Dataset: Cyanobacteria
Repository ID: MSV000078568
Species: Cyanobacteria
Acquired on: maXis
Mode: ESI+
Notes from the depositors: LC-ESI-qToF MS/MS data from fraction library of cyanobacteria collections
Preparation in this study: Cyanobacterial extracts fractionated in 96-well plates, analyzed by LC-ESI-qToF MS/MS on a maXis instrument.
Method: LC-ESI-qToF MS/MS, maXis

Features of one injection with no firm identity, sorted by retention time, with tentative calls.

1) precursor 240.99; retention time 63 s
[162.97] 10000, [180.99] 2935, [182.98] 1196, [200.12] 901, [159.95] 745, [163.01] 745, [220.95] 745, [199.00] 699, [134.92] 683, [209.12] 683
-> Likely inorganic or metal-containing ion. (p = 0.80)

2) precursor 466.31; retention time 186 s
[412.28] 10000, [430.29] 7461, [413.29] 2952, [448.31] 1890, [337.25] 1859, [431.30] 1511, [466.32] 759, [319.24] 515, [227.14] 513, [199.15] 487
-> [M+H]+ of C26H43NO6; best candidate, uncertain: glycocholic acid, CC(CCC(=O)NCC(=O)O)C1CCC2C3C(O)CC4CC(O)CCC4(C)C3CC(O)C12C. (p = 0.70).
Ranked candidates for C26H43NO6 [M+H]+: glycocholic acid, CC(CCC(=O)NCC(=O)O)C1CCC2C3C(O)CC4CC(O)CCC4(C)C3CC(O)C12C 0.70 | CC(CCC(=O)NCC(=O)O)C1CCC2C3(O)CCC4CC(O)CCC4(C)C3CC(O)C12C 0.04 | other 0.26

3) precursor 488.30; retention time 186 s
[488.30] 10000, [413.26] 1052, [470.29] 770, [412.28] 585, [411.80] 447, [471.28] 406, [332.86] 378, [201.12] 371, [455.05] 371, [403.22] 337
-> Tentative composition C26H43NNaO6+.

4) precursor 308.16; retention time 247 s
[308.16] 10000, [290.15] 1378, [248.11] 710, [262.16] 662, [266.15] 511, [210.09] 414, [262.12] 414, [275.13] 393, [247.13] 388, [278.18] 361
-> Tentative composition C20H22NO2+.

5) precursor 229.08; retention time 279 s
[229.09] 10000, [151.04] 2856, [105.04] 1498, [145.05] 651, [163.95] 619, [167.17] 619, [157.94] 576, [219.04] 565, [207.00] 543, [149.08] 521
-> Tentative composition C14H13O3+.

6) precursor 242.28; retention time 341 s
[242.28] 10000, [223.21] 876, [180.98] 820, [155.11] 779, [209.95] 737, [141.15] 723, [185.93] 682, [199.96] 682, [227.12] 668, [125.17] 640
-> Tentative composition C16H36N+. A better scan would help confirm this.

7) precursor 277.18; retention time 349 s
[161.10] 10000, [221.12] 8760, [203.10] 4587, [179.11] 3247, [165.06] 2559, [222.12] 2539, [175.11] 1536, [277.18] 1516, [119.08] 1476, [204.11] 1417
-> Tentative composition C17H25O3+. (p = 0.55)

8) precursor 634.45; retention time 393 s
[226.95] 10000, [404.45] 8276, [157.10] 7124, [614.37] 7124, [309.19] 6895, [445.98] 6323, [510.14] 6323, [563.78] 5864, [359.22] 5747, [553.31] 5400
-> Tentative composition C33H64NO10+. A better scan would help confirm this.

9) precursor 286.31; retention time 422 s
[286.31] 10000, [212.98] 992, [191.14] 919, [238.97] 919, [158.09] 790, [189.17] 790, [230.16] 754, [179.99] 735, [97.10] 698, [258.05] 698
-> Tentative composition C18H40NO+. A better scan would help confirm this.

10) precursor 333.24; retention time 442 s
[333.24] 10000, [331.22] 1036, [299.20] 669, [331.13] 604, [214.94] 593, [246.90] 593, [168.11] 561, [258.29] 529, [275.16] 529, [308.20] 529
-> Tentative composition C16H33N2O5+.

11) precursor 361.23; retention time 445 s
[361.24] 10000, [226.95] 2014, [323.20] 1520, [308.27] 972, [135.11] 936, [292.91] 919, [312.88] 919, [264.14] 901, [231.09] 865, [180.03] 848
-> Tentative composition C20H34NaO4+. A better scan would help confirm this.

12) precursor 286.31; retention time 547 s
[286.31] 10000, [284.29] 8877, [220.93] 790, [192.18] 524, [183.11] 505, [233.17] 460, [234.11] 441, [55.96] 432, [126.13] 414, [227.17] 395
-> Tentative composition C18H40NO+. A better scan would help confirm this.

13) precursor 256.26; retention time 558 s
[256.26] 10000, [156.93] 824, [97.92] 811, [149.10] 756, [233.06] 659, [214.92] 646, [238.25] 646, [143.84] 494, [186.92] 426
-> Tentative composition C16H34NO+. A better scan would help confirm this.

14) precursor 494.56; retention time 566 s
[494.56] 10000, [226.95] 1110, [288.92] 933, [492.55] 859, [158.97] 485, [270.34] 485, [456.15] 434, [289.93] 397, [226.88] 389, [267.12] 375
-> Tentative composition C34H72N+. A better scan would help confirm this.

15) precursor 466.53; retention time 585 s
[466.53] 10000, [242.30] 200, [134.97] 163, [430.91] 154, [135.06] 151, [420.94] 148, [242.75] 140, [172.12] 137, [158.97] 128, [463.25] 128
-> Tentative composition C32H68N+. A better scan would help confirm this.

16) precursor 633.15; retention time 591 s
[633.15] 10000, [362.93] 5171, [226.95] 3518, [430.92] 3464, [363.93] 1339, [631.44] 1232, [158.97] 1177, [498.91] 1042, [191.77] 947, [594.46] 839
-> Tentative composition C27H30NaO16+. A better scan would help confirm this.

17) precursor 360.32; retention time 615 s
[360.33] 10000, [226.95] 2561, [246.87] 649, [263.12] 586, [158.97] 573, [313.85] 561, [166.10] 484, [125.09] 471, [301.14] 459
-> Composition C22H43NNaO+; not identified further. This ion alone may not settle the call.

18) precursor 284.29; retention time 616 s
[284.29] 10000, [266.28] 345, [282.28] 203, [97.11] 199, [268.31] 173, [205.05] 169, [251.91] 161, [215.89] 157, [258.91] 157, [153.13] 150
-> Tentative composition C18H38NO+.

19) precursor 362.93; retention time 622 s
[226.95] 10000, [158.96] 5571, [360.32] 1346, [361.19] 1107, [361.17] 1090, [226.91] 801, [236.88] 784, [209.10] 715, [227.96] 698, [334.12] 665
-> Likely inorganic or metal-containing ion. (p = 0.80)

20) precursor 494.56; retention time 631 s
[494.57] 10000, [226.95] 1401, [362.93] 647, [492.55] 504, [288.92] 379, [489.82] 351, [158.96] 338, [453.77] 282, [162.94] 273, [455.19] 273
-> Tentative composition C34H72N+. A better scan would help confirm this.

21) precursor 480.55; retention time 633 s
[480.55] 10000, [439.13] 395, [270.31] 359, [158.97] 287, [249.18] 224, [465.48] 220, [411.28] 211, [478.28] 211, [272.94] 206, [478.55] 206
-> Tentative composition C33H70N+. A better scan would help confirm this.

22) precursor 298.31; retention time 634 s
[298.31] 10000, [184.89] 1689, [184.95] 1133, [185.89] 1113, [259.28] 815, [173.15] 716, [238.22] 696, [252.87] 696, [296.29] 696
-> Tentative composition C19H40NO+. A better scan would help confirm this.

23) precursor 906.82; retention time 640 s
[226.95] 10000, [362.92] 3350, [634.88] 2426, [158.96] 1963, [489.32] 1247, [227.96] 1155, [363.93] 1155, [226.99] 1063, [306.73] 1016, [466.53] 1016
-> Probably not a sample metabolite as such: salt cluster ion, C13H13O26Na14+. A better scan would help confirm this. (p = 0.85)

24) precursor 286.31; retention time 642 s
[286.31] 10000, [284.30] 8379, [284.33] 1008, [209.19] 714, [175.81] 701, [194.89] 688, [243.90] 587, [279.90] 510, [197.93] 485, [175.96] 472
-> Tentative composition C18H40NO+. A better scan would help confirm this.

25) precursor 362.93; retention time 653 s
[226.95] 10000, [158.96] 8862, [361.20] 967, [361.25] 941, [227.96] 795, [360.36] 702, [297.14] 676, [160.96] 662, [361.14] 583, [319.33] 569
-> Likely inorganic or metal-containing ion. (p = 0.80)

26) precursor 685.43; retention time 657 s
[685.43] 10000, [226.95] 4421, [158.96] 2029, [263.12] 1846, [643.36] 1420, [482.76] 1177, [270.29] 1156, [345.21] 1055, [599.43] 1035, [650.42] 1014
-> Tentative composition C42H63NaO4P+. This ion alone may not settle the call.

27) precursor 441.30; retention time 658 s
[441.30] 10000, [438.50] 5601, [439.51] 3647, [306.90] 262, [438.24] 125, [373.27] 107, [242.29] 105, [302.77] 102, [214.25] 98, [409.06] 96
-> Tentative composition C26H42NaO4+.

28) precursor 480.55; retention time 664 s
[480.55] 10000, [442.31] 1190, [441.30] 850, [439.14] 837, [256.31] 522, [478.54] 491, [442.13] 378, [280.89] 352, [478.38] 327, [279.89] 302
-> Tentative composition C33H70N+. A better scan would help confirm this.

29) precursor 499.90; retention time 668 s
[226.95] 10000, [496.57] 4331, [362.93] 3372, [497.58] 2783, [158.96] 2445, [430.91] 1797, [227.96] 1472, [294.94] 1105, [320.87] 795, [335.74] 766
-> Likely inorganic or metal-containing ion. (p = 0.80)

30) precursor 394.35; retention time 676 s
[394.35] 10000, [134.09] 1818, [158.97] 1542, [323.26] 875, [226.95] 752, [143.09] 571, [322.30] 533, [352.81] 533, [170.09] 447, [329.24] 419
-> Tentative composition C28H44N+. A better scan would help confirm this.

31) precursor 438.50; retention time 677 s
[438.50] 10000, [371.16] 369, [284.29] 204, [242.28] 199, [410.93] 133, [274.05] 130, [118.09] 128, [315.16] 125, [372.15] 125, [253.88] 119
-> Tentative composition C30H64N+. A better scan would help confirm this.

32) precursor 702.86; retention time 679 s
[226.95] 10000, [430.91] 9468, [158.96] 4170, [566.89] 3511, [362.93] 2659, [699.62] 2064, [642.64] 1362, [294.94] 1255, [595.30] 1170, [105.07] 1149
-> Probably not a sample metabolite as such: salt cluster ion, C10H6O16F6Na9+. (p = 0.91)

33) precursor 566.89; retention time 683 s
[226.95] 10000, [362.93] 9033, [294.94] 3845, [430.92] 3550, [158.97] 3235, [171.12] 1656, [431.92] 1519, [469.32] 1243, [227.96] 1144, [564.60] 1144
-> Likely inorganic or metal-containing ion. A better scan would help confirm this. (p = 0.65)

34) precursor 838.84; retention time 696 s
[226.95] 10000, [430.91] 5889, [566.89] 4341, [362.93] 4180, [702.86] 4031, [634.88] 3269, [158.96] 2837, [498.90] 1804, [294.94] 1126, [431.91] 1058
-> Probably not a sample metabolite as such: salt cluster ion, C12H8O20F6Na11+. (p = 0.92)
